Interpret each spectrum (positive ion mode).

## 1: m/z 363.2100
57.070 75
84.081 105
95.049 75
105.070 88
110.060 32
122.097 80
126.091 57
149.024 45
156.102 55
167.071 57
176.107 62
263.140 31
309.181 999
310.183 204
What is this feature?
By mass alone: 122.097 C8H12N+, 105.070 C8H9+, 84.081 C5H10N+, 57.070 C4H9+. Formula: undetermined. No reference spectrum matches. Retention 0.8 min.

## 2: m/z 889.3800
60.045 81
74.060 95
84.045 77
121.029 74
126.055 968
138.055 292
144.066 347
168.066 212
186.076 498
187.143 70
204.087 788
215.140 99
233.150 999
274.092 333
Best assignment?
Tentative composition C35H61N4O22+. Retention 0.9 min.
Annotated peaks: 60.045: C2H6NO+; 74.060: C3H8NO+; 84.045: C4H6NO+; 121.029: C7H5O2+; 126.055: C6H8NO2+; 138.055: C7H8NO2+; 144.066: C6H10NO3+; 168.066: C8H10NO3+; 186.076: C8H12NO4+; 187.143: C9H19N2O2+; 204.087: C8H14NO5+; 215.140: C10H19N2O3+; 233.150: C10H21N2O4+; 274.092: C11H16NO7+

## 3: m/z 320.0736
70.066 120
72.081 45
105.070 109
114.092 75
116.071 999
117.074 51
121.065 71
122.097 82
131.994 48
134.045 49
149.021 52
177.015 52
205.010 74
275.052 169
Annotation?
Likely formula C11H17N3O4S2 ([M+H]+, ion C11H18N3O4S2+). Class: Carboxylic acids and derivatives. Retention 0.8 min.
Annotated peaks: 70.066: C4H8N+; 72.081: C4H10N+; 105.070: C8H9+; 114.092: C6H12NO+; 116.071: C5H10NO2+; 121.065: C8H9O+; 122.097: C8H12N+; 131.994: C4H6NS2+; 134.045: C4H8NO4+; 149.021: C4H9N2S2+; 177.015: C5H9N2OS2+; 205.010: C6H9N2O2S2+; 275.052: C10H15N2O3S2+ (loss of CH3NO)
Possible structures for C11H17N3O4S2 [M+H]+ (probability): NC1CSSCC(C(=O)N2CCCC2C(=O)O)NC1=O (in silico) (0.13); none of these (0.87)

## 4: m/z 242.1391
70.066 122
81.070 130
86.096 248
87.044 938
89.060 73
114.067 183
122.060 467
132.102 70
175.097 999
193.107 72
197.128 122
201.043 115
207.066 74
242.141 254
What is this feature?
Tentative composition C12H20NO4+. Retention 0.8 min.
Annotated peaks: 70.066: C4H8N+; 81.070: C6H9+; 86.096: C5H12N+; 87.044: C4H7O2+; 89.060: C4H9O2+; 122.060: C7H8NO+; 132.102: C6H14NO2+; 175.097: C8H15O4+ (loss of C4H5N); 242.141: C12H20NO4+ precursor

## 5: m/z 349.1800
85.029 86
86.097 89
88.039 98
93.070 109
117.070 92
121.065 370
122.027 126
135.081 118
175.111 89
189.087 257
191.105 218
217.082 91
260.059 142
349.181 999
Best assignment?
By mass alone: 135.081 C9H11O+, 117.070 C9H9+, 93.070 C7H9+, 88.039 C3H6NO2+, 86.097 C5H12N+, 85.029 C4H5O2+. Possible markers: 86.097 (leucine or isoleucine immonium). Formula: undetermined. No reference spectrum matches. Retention 1.0 min.

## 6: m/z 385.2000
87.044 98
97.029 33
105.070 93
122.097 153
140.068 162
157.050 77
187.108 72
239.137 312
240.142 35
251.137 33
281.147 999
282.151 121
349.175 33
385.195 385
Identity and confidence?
By mass alone: 122.097 C8H12N+, 105.070 C8H9+, 87.044 C4H7O2+. Formula: undetermined. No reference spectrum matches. Retention 0.8 min.

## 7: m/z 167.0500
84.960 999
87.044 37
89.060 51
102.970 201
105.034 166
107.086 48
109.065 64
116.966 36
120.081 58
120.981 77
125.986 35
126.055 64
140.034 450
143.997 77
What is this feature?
By mass alone: 120.081 C8H10N+, 89.060 C4H9O2+. Formula: undetermined. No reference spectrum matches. Retention 0.8 min.

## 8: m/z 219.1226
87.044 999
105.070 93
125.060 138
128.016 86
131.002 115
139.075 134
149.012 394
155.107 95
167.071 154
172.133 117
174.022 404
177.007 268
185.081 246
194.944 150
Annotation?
Tentative composition C10H19O5+. Retention 1.0 min.
Annotated peaks: 87.044: C4H7O2+; 105.070: C8H9+; 125.060: C7H9O2+ (loss of C3H10O3); 139.075: C8H11O2+ (loss of C2H8O3); 155.107: C9H15O2+ (loss of CH2O2 + H2O); 167.071: C9H11O3+ (loss of CH8O2); 185.081: C9H13O4+ (loss of CH6O)

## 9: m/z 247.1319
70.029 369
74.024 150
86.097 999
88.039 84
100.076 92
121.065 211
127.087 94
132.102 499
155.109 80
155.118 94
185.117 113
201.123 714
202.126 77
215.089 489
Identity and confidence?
By mass alone: 86.097 C5H12N+, 70.029 C3H4NO+. Possible markers: 86.097 (leucine or isoleucine immonium). Formula: undetermined. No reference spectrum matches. Retention 0.8 min.

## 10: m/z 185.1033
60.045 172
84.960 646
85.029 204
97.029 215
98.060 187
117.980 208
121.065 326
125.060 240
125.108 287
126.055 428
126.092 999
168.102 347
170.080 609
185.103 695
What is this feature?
Tentative composition C7H13N4O2+. This spectrum alone may not be enough to confirm it. Retention 0.7 min.

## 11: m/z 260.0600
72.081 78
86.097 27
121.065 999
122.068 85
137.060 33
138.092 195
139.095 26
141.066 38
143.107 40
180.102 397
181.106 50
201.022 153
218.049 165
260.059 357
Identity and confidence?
[M+H]+ of C10H13NO5S, probably [4-(2-acetamidoethyl)phenyl] hydrogen sulfate, CC(=O)NCCc1ccc(OS(=O)(=O)O)cc1. Class: Organic sulfuric acids and derivatives. Retention 1.0 min.
Annotated peaks: 72.081: C4H10N+; 121.065: C8H9O+; 138.092: C8H12NO+; 180.102: C10H14NO2+ (piece *Oc1ccc(CCNC(C)=O)cc1); 201.022: C8H9O4S+ (piece *CCc1ccc(OS(=O)(=O)O)cc1); 218.049: C8H12NO4S+ (loss of C2H2O); 260.059: C10H14NO5S+ precursor
Possible structures for C10H13NO5S [M+H]+ (probability): [4-(2-acetamidoethyl)phenyl] hydrogen sulfate, CC(=O)NCCc1ccc(OS(=O)(=O)O)cc1 (0.73); none of these (0.27)

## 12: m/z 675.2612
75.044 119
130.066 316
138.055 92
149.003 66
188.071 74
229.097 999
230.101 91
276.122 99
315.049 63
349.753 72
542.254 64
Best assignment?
Tentative composition C29H43N2O16+. Retention 0.9 min.
Annotated peaks: 75.044: C3H7O2+; 130.066: C9H8N+; 138.055: C7H8NO2+; 188.071: C11H10NO2+; 229.097: C13H13N2O2+; 276.122: C15H18NO4+; 315.049: C16H11O7+

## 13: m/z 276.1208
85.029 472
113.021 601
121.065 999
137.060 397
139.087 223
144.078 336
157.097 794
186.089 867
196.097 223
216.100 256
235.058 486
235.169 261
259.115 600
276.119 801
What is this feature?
Tentative composition C13H19NNaO4+. Retention 1.0 min.
Annotated peaks: 85.029: C4H5O2+; 113.021: C3H6NaO3+; 121.065: C8H9O+; 137.060: C8H9O2+; 144.078: C8H11NNa+; 186.089: C10H13NNaO+ (loss of C3H6O3); 196.097: C10H14NO3+ (loss of C3H5NaO); 216.100: C11H15NNaO2+ (loss of C2H4O2); 276.119: C13H19NNaO4+ precursor

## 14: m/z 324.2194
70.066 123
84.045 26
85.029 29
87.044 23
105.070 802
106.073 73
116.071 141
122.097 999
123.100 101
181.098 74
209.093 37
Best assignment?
By mass alone: 122.097 C8H12N+, 116.071 C5H10NO2+, 105.070 C8H9+, 70.066 C4H8N+. Formula: undetermined. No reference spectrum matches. Retention 0.8 min.

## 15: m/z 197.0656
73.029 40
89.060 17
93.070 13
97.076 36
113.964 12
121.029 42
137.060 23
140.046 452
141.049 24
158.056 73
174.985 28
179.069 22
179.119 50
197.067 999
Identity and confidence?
[M+H]+ of C7H8N4O3; a weak lead is 1,7-dimethyluric acid, Cn1c(=O)[nH]c2[nH]c(=O)n(C)c2c1=O or something close to it. Class: Imidazopyrimidines. Retention 0.9 min.
Annotated peaks: 73.029: C3H5O2+; 97.076: C5H9N2+ (loss of C2N2O3); 140.046: C5H6N3O2+ (loss of C2H3NO); 158.056: C5H8N3O3+ (loss of C2HN); 197.067: C7H9N4O3+ precursor
Possible structures for C7H8N4O3 [M+H]+ (probability): 1,7-dimethyluric acid, Cn1c(=O)[nH]c2[nH]c(=O)n(C)c2c1=O (0.49); 1,9-dimethyluric acid, Cn1c(=O)[nH]c2c([nH]c(=O)n2C)c1=O (0.05); 1,3-dimethyluric acid, Cn1c(=O)c2[nH]c(=O)[nH]c2n(C)c1=O (0.03); none of these (0.43)

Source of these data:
Organism: Homo sapiens
Mass spectrometer: Q Exactive
Study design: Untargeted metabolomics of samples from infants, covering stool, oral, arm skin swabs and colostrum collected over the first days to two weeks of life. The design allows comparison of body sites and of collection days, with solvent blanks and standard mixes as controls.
Extract: ethanol-water (9:1)
Time: day 7
Material: feces
Method: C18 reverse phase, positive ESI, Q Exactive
